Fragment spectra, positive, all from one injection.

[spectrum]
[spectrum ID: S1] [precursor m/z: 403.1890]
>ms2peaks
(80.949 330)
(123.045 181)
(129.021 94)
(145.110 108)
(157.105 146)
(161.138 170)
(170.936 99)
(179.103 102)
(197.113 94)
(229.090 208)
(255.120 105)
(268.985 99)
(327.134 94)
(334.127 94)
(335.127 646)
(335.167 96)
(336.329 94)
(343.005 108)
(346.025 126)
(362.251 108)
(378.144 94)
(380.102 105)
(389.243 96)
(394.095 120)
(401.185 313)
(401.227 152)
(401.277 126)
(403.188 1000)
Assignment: Ion formula probably C24H28NaO4+. This scan alone may not settle the call. RT = 731 s

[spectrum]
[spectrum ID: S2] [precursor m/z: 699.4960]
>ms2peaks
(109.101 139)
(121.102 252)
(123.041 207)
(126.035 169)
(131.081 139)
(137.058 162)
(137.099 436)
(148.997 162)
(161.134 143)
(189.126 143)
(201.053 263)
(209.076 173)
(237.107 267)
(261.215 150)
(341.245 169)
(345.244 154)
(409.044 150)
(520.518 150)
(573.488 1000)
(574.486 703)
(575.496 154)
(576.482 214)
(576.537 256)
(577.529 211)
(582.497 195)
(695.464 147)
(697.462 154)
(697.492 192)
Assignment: Ion formula probably C39H72O8P+. This scan alone may not settle the call. RT = 723 s

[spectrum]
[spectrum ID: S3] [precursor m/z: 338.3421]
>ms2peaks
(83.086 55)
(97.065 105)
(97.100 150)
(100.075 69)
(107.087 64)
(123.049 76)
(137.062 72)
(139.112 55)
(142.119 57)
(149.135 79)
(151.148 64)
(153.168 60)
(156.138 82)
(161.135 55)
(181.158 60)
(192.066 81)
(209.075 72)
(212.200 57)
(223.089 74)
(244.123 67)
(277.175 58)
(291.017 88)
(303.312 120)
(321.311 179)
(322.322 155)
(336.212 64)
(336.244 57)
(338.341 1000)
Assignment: Ion formula probably C22H44NO+. RT = 727 s

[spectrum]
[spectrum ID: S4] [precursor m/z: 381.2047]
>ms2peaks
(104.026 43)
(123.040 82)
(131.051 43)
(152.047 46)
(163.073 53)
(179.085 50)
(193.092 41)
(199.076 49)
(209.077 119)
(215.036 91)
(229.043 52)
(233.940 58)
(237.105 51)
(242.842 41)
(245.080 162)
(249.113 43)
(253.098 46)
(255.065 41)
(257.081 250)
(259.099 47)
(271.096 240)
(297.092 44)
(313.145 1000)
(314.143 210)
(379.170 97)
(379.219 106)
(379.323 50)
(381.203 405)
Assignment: Ion formula probably C22H30NaO4+. This scan alone may not settle the call. RT = 734 s

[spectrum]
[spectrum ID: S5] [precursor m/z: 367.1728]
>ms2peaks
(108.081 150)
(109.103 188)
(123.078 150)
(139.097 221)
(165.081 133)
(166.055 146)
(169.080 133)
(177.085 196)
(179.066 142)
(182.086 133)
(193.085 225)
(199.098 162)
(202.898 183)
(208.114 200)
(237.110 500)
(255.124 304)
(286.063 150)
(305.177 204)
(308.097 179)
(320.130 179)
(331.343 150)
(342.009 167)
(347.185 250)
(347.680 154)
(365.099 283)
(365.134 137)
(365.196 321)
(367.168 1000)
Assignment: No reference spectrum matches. No formula scored well. Low-mass fragments fit 139.097 C6H11N4+, 108.081 C7H10N+. RT = 734 s

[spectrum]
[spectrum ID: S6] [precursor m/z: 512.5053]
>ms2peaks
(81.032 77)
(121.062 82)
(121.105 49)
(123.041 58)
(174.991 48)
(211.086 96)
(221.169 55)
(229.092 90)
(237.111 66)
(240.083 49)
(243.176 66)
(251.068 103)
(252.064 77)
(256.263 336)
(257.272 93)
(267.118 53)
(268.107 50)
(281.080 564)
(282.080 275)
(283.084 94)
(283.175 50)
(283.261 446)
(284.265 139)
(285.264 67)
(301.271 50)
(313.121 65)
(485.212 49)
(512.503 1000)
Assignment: Ion formula probably C32H66NO3+. This scan alone may not settle the call. RT = 728 s

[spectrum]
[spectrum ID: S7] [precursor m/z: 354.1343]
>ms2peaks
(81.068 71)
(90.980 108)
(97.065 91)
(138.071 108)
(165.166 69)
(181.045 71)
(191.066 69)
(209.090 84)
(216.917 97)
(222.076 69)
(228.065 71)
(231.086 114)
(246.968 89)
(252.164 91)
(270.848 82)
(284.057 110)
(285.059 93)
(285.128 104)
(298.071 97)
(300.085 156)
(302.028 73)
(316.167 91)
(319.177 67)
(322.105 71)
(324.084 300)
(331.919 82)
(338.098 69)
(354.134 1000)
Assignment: Ion formula probably C20H20NO5+. This scan alone may not settle the call. RT = 726 s

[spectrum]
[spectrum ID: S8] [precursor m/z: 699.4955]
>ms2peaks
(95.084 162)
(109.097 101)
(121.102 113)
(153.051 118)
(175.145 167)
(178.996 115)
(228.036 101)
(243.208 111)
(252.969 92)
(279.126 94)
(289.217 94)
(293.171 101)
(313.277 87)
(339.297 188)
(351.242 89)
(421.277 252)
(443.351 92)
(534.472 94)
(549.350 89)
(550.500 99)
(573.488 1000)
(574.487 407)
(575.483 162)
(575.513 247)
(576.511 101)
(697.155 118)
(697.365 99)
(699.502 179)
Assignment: [M+H]+ of C39H71O8P; probably CCC=CCC=CCC=CCCCCCCCC(=O)OC(COC(=O)CCCCCCCCCCCCCCC)COP(=O)(O)OCC or a near isomer. Likely class: Glycerophospholipids. Confidence 0.75. RT = 723 s.
Fragment ions: 699.502: C39H72O8P+ precursor | 576.511: C37H68O4+• | 573.488: C37H65O4+ | 443.351: C29H47O3+ | 289.217: C19H29O2+ | 95.084: C7H11+
Possible structures for C39H71O8P [M+H]+ (probability): 14% CCC=CCC=CCC=CCCCCCCCC(=O)OC(COC(=O)CCCCCCCCCCCCCCC)COP(=O)(O)OCC | 10% CCCC=CCCCCCCCC(=O)OCC(COP(=O)(O)OCC)OC(=O)CCCCCCCCCC=CCC=CCCCCCC | 7% CCCCC=CCCCCCCCC(=O)OCC(COP(=O)(O)OCC)OC(=O)CCCCCCCCCC=CCC=CCCCCC | 7% CCCCC=CCC=CCCCCCCCC(=O)OC(COC(=O)CCCCCCCC=CCCCCCCC)COP(=O)(O)OCC | 5% CCCCCC=CCC=CCCCCCCCC(=O)OC(COC(=O)CCCCCCCC=CCCCCCC)COP(=O)(O)OCC | 57% not listed

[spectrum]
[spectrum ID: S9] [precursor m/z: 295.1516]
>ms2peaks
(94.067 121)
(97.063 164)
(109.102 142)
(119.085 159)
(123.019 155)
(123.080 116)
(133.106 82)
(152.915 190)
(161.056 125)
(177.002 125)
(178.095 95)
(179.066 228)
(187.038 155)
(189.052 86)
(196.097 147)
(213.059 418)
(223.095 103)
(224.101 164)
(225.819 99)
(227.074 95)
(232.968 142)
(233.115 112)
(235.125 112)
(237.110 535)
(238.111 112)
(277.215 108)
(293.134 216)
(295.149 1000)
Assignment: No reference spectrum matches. No formula scored well. Low-mass fragments fit 123.080 C8H11O+, 119.085 C9H11+. RT = 730 s

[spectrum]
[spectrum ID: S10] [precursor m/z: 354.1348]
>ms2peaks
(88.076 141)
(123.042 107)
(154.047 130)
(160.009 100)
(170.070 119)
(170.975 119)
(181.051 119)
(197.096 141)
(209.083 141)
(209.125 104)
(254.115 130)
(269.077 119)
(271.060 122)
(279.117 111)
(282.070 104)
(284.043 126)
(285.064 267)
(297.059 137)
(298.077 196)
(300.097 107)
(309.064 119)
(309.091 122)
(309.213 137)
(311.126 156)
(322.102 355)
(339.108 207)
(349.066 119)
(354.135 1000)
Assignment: Ion formula probably C20H20NO5+. This scan alone may not settle the call. RT = 731 s

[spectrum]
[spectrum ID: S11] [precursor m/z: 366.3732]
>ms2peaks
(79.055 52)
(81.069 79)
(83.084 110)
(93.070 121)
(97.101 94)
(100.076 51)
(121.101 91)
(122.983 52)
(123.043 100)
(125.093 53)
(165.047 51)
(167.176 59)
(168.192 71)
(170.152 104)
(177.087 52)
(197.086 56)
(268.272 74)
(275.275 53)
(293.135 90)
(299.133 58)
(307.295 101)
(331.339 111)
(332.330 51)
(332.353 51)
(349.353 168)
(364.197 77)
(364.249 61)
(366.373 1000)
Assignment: Ion formula probably C24H48NO+. This scan alone may not settle the call. RT = 729 s

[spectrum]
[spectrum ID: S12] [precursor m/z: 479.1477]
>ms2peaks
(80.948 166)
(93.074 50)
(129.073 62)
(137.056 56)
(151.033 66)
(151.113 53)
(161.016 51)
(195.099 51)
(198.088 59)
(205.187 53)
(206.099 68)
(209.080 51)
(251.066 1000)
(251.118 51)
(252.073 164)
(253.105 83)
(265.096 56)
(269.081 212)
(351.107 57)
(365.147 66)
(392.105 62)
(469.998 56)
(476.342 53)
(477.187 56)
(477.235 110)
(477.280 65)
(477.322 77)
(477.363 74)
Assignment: Ion formula probably C28H24NaO6+. This scan alone may not settle the call. RT = 735 s

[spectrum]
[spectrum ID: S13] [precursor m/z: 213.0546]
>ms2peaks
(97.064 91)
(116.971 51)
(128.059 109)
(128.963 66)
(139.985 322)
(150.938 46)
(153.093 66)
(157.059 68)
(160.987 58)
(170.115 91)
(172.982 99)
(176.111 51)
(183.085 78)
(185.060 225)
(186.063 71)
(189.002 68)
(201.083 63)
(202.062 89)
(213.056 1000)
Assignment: Ion formula probably C13H9O3+. This scan alone may not settle the call. RT = 732 s

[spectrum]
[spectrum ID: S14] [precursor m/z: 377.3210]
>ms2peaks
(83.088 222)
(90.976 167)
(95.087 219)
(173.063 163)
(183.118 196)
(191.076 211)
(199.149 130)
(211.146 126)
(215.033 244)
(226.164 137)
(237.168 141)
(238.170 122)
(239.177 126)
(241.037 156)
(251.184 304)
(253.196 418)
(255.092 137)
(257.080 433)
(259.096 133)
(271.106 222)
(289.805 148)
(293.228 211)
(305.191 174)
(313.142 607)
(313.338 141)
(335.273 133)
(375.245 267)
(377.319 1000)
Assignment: Ion formula probably C28H41+. This scan alone may not settle the call. Much of the strong signal is not assigned to this ion. RT = 729 s

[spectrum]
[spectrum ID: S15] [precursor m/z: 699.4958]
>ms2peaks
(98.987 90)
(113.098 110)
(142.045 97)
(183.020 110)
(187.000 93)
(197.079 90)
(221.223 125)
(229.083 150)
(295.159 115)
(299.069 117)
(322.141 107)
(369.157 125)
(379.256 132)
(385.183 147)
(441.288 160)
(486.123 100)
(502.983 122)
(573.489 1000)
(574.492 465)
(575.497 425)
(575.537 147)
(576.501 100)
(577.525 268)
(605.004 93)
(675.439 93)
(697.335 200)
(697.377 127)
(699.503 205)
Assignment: [M+H]+ of C39H71O8P; probably CCC=CCC=CCC=CCCCCCCCC(=O)OC(COC(=O)CCCCCCCCCCCCCCC)COP(=O)(O)OCC or a near isomer. Confidence 0.75. RT = 721 s.
Fragment ions: 699.503: C39H72O8P+ precursor | 575.537: C38H71O3+ | 573.489: C37H65O4+ | 229.083: C7H18O6P+ | 187.000: C3H8O7P+ | 183.020: C8H8O3P+
Possible structures for C39H71O8P [M+H]+ (probability): 14% CCC=CCC=CCC=CCCCCCCCCCC(=O)OC(COC(=O)CCCCCCCCCCCCC)COP(=O)(O)OCC | 13% CCCCC=CCC=CCCCCCCCC(=O)OC(COC(=O)CCCCCCCC=CCCCCCCC)COP(=O)(O)OCC | 11% CCCCCC=CCC=CCCCCCCCC(=O)OC(COC(=O)CCCCCCCC=CCCCCCC)COP(=O)(O)OCC | 9% CCC=CCC=CCC=CCCCCCCCC(=O)OC(COC(=O)CCCCCCCCCCCCCCC)COP(=O)(O)OCC | 8% CCCC=CCCCCCCCC(=O)OCC(COP(=O)(O)OCC)OC(=O)CCCCCCCCCC=CCC=CCCCCCC | 45% not listed

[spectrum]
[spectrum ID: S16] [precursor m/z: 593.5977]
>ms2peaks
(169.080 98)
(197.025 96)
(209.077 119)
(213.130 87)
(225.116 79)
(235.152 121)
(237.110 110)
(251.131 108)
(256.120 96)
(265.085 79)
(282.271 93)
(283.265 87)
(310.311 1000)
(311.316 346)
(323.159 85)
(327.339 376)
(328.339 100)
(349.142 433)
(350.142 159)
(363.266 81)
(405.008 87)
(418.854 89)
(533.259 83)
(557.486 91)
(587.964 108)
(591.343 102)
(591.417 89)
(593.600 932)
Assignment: Ion formula probably C38H77N2O2+. RT = 732 s

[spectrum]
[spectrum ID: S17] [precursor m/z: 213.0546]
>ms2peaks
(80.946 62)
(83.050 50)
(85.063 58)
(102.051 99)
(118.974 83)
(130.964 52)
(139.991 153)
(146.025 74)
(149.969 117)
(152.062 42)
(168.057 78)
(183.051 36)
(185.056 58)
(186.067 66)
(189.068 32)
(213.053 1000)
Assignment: Ion formula probably C13H9O3+. This scan alone may not settle the call. RT = 731 s

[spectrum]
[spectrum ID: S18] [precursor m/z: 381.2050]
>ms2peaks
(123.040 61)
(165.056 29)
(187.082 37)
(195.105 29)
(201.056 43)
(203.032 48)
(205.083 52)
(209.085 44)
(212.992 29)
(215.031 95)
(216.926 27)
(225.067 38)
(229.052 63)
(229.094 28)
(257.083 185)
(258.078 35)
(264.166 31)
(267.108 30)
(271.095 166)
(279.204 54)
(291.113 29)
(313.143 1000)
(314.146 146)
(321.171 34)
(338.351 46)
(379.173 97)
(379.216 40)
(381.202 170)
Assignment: Ion formula probably C22H30NaO4+. This scan alone may not settle the call. RT = 736 s

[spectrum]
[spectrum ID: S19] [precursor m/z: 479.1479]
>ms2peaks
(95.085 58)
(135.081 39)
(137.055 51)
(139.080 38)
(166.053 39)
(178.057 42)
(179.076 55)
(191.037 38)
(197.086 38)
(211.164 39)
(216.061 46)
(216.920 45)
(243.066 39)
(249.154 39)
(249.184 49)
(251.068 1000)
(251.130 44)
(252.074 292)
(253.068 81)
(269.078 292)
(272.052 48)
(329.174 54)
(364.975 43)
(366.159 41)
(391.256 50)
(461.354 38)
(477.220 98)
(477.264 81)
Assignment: Ion formula probably C28H24NaO6+. This scan alone may not settle the call. Confidence 0.63. RT = 737 s.
Fragment ions: 269.078: C14H14NaO4+ | 253.068: C10H14NaO6+ | 251.068: C14H12NaO3+ | 95.085: C7H11+

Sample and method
Organism: Citrus sinensis
Acquired on: maXis 4G
Preparation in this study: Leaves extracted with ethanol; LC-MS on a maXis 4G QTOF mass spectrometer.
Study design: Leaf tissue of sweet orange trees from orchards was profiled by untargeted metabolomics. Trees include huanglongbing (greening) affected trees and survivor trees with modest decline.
Method: maXis 4G LC-MS
Material: leaf
Extract: ethanol
Project: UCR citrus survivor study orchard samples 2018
